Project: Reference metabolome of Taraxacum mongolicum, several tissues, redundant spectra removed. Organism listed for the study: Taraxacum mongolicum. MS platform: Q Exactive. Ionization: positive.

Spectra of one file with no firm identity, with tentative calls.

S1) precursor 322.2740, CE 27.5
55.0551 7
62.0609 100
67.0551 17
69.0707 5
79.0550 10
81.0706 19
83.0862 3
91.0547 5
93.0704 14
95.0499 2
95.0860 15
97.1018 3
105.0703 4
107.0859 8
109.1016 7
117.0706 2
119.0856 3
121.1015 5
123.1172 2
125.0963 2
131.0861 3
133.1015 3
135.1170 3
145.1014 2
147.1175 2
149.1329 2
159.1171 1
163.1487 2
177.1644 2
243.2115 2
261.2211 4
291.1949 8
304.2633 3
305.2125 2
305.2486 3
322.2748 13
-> A weak lead: NAE 18:3, C20H35NO2, [M+H]+. Estimated probability 0.97.
Assigned peaks: 322.2748: precursor; 261.2211: C18H29O+; 121.1015: C9H13+; 109.1016: C8H13+; 107.0859: C8H11+; 95.0860: C7H11+; 93.0704: C7H9+; 91.0547: C7H7+; 81.0706: C6H9+; 79.0550: C6H7+; 69.0707: C5H9+; 67.0551: C5H7+; 62.0609: C2H8NO+; 55.0551: C4H7+

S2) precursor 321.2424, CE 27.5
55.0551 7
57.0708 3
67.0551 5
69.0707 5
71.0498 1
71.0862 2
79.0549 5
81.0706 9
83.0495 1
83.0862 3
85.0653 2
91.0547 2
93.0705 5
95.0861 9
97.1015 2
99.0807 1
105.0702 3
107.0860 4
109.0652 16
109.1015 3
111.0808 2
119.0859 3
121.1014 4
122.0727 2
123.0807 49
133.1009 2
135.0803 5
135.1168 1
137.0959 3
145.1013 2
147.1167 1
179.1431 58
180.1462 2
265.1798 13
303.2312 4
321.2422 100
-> A weak lead: FA 20:4;O, C20H32O3, [M+H]+. Estimated probability 0.52.
Assigned peaks: 321.2422: precursor; 265.1798: C16H25O3+; 179.1431: C12H19O+; 137.0959: C9H13O+; 135.0803: C9H11O+; 133.1009: C10H13+; 123.0807: C8H11O+; 121.1014: C9H13+; 119.0859: C9H11+; 109.1015: C8H13+; 109.0652: C7H9O+; 107.0860: C8H11+; 105.0702: C8H9+; 95.0861: C7H11+; 93.0705: C7H9+; 91.0547: C7H7+; 83.0862: C6H11+; 81.0706: C6H9+; 79.0549: C6H7+; 69.0707: C5H9+; 67.0551: C5H7+; 57.0708: C4H9+; 55.0551: C4H7+

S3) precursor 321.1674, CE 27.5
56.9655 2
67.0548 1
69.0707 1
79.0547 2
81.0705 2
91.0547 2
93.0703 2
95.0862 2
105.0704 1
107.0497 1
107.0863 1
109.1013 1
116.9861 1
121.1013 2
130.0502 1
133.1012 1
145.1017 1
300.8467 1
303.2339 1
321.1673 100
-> Ion formula probably C16H26NaO5+. This spectrum alone may not be enough to confirm it. Estimated probability 0.53.
Assigned peaks: 321.1673: precursor; 145.1017: C11H13+; 133.1012: C10H13+; 121.1013: C9H13+; 109.1013: C8H13+; 107.0863: C8H11+; 107.0497: C7H7O+; 105.0704: C8H9+; 95.0862: C7H11+; 93.0703: C7H9+; 91.0547: C7H7+; 81.0705: C6H9+; 79.0547: C6H7+; 69.0707: C5H9+; 67.0548: C5H7+

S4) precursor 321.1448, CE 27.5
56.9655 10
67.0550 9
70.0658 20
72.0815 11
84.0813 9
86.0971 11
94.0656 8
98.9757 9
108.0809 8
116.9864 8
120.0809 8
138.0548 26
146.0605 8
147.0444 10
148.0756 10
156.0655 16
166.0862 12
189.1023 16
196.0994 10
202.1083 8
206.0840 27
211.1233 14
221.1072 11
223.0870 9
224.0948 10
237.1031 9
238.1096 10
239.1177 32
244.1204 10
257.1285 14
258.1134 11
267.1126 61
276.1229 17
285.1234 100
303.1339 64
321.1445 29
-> [M+H]+ of C16H20N2O5; a weak lead is Cc1ncc(CO)c(Cc2nc(C)c(O)c(CO)c2CO)c1O or something close to it. Estimated probability 0.50.
Assigned peaks: 321.1445: precursor; 303.1339: C16H19N2O4+; 285.1234: C16H17N2O3+; 276.1229: C15H18NO4+; 267.1126: C16H15N2O2+; 258.1134: C15H16NO3+; 257.1285: C15H17N2O2+; 244.1204: C14H16N2O2+•; 239.1177: C15H15N2O+; 237.1031: C15H13N2O+; 224.0948: C14H12N2O+•; 223.0870: C14H11N2O+; 221.1072: C15H13N2+; 211.1233: C14H15N2+; 206.0840: C14H10N2+•; 202.1083: C9H16NO4+; 196.0994: C13H12N2+•; 189.1023: C11H13N2O+; 166.0862: C9H12NO2+; 156.0655: C7H10NO3+; 148.0756: C9H10NO+; 147.0444: C9H7O2+; 146.0605: C9H8NO+; 138.0548: C7H8NO2+; 120.0809: C8H10N+; 108.0809: C7H10N+; 94.0656: C6H8N+; 86.0971: C5H12N+; 84.0813: C5H10N+; 72.0815: C4H10N+; 70.0658: C4H8N+; 67.0550: C5H7+
Possible structures for C16H20N2O5 [M+H]+ (probability): Cc1ncc(CO)c(Cc2nc(C)c(O)c(CO)c2CO)c1O, p=32%; Cc1ncc(CO)c(CO)c1Oc1c(C)ncc(CO)c1CO, p=5%; Cc1ncc(Cc2nc(C)c(O)c(CO)c2CO)c(CO)c1O, p=4%; something else, p=59%

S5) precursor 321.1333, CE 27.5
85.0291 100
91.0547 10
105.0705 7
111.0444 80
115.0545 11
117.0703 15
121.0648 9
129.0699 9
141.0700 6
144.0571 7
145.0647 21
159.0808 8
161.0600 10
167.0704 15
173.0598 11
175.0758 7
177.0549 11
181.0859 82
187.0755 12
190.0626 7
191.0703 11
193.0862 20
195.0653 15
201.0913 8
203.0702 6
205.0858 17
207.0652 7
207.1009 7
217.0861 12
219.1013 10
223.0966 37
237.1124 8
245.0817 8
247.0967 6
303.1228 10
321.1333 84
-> Ion formula probably C15H22NaO6+. Estimated probability 0.72.
Assigned peaks: 321.1333: precursor; 247.0967: C14H15O4+; 237.1124: C13H17O4+; 223.0966: C12H15O4+; 219.1013: C13H15O3+; 217.0861: C13H13O3+; 207.0652: C11H11O4+; 205.0858: C12H13O3+; 203.0702: C12H11O3+; 201.0913: C13H13O2+; 195.0653: C10H11O4+; 193.0862: C11H13O3+; 191.0703: C11H11O3+; 187.0755: C12H11O2+; 181.0859: C10H13O3+; 177.0549: C10H9O3+; 175.0758: C11H11O2+; 173.0598: C11H9O2+; 167.0704: C9H11O3+; 161.0600: C10H9O2+; 159.0808: C11H11O+; 145.0647: C10H9O+; 141.0700: C11H9+; 129.0699: C10H9+; 121.0648: C8H9O+; 117.0703: C9H9+; 115.0545: C9H7+; 111.0444: C6H7O2+; 105.0705: C8H9+; 91.0547: C7H7+; 85.0291: C4H5O2+

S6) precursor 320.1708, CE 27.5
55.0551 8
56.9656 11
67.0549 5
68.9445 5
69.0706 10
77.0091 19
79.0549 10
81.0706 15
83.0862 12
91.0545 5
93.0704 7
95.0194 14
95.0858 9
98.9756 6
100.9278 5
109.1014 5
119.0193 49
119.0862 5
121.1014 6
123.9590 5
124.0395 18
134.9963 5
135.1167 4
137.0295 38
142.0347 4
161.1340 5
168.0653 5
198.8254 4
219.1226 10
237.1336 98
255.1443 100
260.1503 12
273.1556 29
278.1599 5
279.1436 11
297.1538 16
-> Precursor loses C2H4O2 to 260.1503. Small ions: 121.1014 C9H13+, 119.0862 C9H11+, 109.1014 C8H13+, 95.0858 C7H11+, 93.0704 C7H9+, 79.0549 C6H7+. No confident formula. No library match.

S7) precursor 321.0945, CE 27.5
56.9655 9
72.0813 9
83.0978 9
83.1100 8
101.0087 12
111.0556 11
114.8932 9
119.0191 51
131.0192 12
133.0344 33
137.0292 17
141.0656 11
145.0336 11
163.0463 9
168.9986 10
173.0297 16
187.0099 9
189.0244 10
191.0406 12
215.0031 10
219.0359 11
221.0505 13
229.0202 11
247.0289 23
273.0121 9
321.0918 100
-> Small ions: 111.0556 C5H7N2O+, 72.0813 C4H10N+. No confident formula. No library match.

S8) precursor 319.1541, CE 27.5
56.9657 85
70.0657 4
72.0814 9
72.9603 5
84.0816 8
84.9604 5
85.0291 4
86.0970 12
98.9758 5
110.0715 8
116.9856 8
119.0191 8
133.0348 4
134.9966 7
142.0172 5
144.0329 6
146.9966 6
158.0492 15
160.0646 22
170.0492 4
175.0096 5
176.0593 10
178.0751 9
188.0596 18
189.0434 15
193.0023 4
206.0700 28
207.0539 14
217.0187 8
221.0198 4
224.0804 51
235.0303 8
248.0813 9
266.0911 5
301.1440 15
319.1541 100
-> Probably not a sample metabolite as such: calcium adduct ion, CaC12H27N2O5+. Estimated probability 0.54.

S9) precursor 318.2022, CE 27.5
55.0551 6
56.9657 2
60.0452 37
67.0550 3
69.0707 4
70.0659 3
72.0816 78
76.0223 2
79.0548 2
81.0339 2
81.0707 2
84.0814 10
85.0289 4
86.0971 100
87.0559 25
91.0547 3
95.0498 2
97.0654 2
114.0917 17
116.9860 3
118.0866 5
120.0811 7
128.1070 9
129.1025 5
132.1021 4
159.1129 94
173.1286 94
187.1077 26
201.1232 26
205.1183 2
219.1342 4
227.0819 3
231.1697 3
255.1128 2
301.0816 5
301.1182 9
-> [M+H]+ of C14H27N3O5; a weak lead is Ser-Val-Leu, CC(C)CC(NC(=O)C(NC(=O)C(N)CO)C(C)C)C(=O)O or something close to it. Estimated probability 0.52.
Assigned peaks: 201.1232: C9H17N2O3+; 187.1077: C8H15N2O3+; 173.1286: C8H17N2O2+; 159.1129: C7H15N2O2+; 132.1021: C6H14NO2+; 129.1025: C6H13N2O+; 128.1070: C7H14NO+; 120.0811: C8H10N+; 118.0866: C5H12NO2+; 114.0917: C6H12NO+; 87.0559: C3H7N2O+; 86.0971: C5H12N+; 84.0814: C5H10N+; 72.0816: C4H10N+; 69.0707: C5H9+; 60.0452: C2H6NO+; 55.0551: C4H7+
Possible structures for C14H27N3O5 [M+H]+ (probability): Ser-Val-Ile, CCC(C)C(NC(=O)C(NC(=O)C(N)CO)C(C)C)C(=O)O, p=20%; Ser-Val-Leu, CC(C)CC(NC(=O)C(NC(=O)C(N)CO)C(C)C)C(=O)O, p=15%; Ser-Leu-Val, CC(C)CC(NC(=O)C(N)CO)C(=O)NC(C(=O)O)C(C)C, p=7%; something else, p=58%

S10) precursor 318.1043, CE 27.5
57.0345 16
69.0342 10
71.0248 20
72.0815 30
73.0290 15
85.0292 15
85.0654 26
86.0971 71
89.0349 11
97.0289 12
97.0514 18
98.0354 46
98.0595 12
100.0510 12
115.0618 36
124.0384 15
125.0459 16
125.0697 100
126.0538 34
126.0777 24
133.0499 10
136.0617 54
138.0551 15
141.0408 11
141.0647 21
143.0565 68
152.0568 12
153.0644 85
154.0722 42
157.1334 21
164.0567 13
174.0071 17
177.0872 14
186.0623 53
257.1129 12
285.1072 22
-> Precursor loses C5H8O4 to 186.0623. Small ions: 164.0567 C6H6N5O+, 138.0551 C7H8NO2+, 136.0617 C5H6N5+, 100.0510 C3H6N3O+, 98.0354 C3H4N3O+, 97.0514 C3H5N4+, 97.0289 C5H5O2+, 86.0971 C5H12N+, 85.0654 C5H9O+, 73.0290 C3H5O2+. Candidate ion formulas, none certain: C10H16N5O7+ 0.39. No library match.

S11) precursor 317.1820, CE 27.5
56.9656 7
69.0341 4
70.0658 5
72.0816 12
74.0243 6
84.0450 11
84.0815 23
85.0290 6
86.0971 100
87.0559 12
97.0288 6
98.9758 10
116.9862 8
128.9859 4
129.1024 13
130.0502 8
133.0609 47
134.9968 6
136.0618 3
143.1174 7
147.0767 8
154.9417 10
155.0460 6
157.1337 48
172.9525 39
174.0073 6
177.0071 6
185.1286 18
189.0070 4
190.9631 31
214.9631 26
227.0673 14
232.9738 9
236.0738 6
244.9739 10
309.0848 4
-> Ion formula probably C13H25N4O5+. This spectrum alone may not be enough to confirm it. Estimated probability 0.76.
Assigned peaks: 185.1286: C9H17N2O2+; 157.1337: C8H17N2O+; 155.0460: C6H7N2O3+; 147.0767: C5H11N2O3+; 143.1174: C7H15N2O+; 133.0609: C4H9N2O3+; 130.0502: C5H8NO3+; 129.1024: C6H13N2O+; 97.0288: C5H5O2+; 87.0559: C3H7N2O+; 86.0971: C5H12N+; 85.0290: C4H5O2+; 84.0815: C5H10N+; 84.0450: C4H6NO+; 74.0243: C2H4NO2+; 72.0816: C4H10N+; 70.0658: C4H8N+; 69.0341: C4H5O+

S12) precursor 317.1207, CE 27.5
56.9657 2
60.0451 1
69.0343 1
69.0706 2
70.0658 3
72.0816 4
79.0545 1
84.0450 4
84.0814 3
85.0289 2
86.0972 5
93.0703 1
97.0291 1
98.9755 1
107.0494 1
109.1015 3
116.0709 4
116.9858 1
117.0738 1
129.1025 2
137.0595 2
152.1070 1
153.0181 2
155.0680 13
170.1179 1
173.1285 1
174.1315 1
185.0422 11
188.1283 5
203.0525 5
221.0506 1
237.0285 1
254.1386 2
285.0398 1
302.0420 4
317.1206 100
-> Precursor loses C6H10O5 to 155.0680. Small ions: 170.1179 C9H16NO2+, 152.1070 C9H14NO+, 129.1025 C6H13N2O+, 116.0709 C5H10NO2+, 109.1015 C8H13+, 107.0494 C7H7O+, 97.0291 C5H5O2+, 93.0703 C7H9+, 85.0289 C4H5O2+, 84.0814 C5H10N+, 84.0450 C4H6NO+, 79.0545 C6H7+. No confident formula. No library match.

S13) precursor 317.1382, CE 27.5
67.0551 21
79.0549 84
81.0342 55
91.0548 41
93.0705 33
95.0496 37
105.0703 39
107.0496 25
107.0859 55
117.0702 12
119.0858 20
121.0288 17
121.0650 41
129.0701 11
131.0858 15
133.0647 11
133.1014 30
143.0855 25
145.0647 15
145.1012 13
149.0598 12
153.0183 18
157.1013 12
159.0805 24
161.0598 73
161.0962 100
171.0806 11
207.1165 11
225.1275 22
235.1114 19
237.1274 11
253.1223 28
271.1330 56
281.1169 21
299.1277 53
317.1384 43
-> Likely formula C18H20O5 ([M+H]+, ion C18H21O5+). Estimated probability 0.85.
Assigned peaks: 317.1384: precursor; 299.1277: C18H19O4+; 281.1169: C18H17O3+; 271.1330: C17H19O3+; 253.1223: C17H17O2+; 237.1274: C17H17O+; 235.1114: C17H15O+; 225.1275: C16H17O+; 207.1165: C16H15+; 171.0806: C12H11O+; 161.0962: C11H13O+; 161.0598: C10H9O2+; 159.0805: C11H11O+; 157.1013: C12H13+; 153.0183: C7H5O4+; 149.0598: C9H9O2+; 145.1012: C11H13+; 145.0647: C10H9O+; 143.0855: C11H11+; 133.1014: C10H13+; 133.0647: C9H9O+; 131.0858: C10H11+; 129.0701: C10H9+; 121.0650: C8H9O+; 121.0288: C7H5O2+; 119.0858: C9H11+; 117.0702: C9H9+; 107.0859: C8H11+; 107.0496: C7H7O+; 105.0703: C8H9+; 95.0496: C6H7O+; 93.0705: C7H9+; 91.0548: C7H7+; 81.0342: C5H5O+; 79.0549: C6H7+; 67.0551: C5H7+
Possible structures for C18H20O5 [M+H]+ (probability): 5beta-Hydroxy-cis-dehydrocrotonin, CC1CCC2(O)C=CC(=O)CC2C12CC(c1ccoc1)OC2=O, p=8%; CC12CC(c3ccoc3)OC(=O)C1CCC1C(=O)C=CC(O)C12 (in silico), p=4%; something else, p=88%

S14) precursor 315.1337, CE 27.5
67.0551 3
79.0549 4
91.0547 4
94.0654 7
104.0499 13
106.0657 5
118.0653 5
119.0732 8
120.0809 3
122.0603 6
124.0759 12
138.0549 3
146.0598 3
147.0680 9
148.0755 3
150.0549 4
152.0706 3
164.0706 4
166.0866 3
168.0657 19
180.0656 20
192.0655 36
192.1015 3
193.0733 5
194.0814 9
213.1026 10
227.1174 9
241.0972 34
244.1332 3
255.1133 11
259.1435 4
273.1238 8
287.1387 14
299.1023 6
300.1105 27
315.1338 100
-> Reads as metal adduct ion. Estimated probability 0.64.

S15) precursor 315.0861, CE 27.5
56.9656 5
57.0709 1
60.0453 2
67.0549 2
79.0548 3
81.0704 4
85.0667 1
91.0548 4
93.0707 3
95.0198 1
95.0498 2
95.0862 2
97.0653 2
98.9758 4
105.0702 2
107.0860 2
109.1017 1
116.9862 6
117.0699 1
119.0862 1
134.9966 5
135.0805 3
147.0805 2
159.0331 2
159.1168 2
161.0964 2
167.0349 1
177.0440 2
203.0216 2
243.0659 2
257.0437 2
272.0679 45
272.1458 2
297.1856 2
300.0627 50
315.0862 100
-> Tentatively Pilloin, COc1cc(O)c2c(=O)cc(-c3ccc(OC)c(O)c3)oc2c1 (C17H14O6, [M+H]+). Likely class: Flavonoids. Estimated probability 0.64.
Assigned peaks: 315.0862: precursor; 300.0627: C16H12O6+•; 272.0679: C15H12O5+•; 135.0805: C9H11O+; 105.0702: C8H9+; 97.0653: C6H9O+; 93.0707: C7H9+; 91.0548: C7H7+; 81.0704: C6H9+; 79.0548: C6H7+; 67.0549: C5H7+
Possible structures for C17H14O6 [M+H]+ (probability): Pilloin, COc1cc(O)c2c(=O)cc(-c3ccc(OC)c(O)c3)oc2c1, p=64%; Velutin, COc1cc(O)c2c(=O)cc(-c3ccc(O)c(OC)c3)oc2c1, p=8%; something else, p=28%

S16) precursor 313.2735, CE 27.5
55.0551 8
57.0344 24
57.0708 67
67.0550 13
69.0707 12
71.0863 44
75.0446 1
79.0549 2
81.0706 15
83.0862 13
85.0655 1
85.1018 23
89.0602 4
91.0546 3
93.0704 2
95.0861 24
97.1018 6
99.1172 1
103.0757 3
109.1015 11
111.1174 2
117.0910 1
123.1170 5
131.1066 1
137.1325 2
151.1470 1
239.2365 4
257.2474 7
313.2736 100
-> Likely the lipid MG 16:0 (C19H38O4, [M+H-H2O]+). Estimated probability 0.84.
Assigned peaks: 313.2736: precursor; 257.2474: C16H33O2+; 123.1170: C9H15+; 109.1015: C8H13+; 103.0757: C5H11O2+; 97.1018: C7H13+; 95.0861: C7H11+; 91.0546: C7H7+; 85.1018: C6H13+; 83.0862: C6H11+; 81.0706: C6H9+; 71.0863: C5H11+; 69.0707: C5H9+; 67.0550: C5H7+; 57.0708: C4H9+; 57.0344: C3H5O+; 55.0551: C4H7+
